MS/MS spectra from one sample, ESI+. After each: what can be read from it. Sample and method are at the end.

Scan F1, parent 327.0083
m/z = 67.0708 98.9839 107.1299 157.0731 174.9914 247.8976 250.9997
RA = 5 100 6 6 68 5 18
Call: Ion formula probably C9H19Cl3O4P+.

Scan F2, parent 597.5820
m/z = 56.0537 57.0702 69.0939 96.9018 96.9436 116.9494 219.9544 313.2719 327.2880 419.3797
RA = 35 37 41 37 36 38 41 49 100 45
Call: Ion formula probably C38H77O4+. Much of the strong signal is not assigned to this ion.

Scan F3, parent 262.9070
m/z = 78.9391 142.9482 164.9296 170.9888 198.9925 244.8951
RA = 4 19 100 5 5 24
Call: Reads as inorganic or metal-containing ion.

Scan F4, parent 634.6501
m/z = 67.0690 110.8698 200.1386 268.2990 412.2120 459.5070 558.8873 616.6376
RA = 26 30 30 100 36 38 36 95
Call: Ion formula C42H84NO2+; adduct and structure open. Much of the strong signal is not assigned to this ion.

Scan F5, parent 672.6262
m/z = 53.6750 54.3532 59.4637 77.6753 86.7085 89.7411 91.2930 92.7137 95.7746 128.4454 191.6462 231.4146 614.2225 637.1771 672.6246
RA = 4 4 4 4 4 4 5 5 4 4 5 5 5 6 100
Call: Ion formula C42H83NNaO3+; adduct and structure open. Another ion of the same compound would help confirm this.

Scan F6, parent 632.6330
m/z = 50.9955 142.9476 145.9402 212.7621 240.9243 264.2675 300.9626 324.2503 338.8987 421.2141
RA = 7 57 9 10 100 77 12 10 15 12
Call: Reads as inorganic or metal-containing ion.

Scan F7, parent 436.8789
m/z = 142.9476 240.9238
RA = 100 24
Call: Reads as inorganic or metal-containing ion.

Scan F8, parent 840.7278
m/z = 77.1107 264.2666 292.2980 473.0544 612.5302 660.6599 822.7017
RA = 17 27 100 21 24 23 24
annotation = - [C18H34N+] [C20H38N+] - - - -
Call: Tentatively the lipid HexCer 44:1;O2 (C50H97NO8, [M+H]+).

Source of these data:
Species: Homo sapiens
Instrument: Thermo Q Exactive Orbitrap
Study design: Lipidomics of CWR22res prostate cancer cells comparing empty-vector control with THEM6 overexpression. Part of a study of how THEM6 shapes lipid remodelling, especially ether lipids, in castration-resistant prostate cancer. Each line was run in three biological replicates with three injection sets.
Genotype: THEM6 overexpression
Strain: CWR22res
Material: prostate cancer cells
Extract: butanol-methanol 1:1
This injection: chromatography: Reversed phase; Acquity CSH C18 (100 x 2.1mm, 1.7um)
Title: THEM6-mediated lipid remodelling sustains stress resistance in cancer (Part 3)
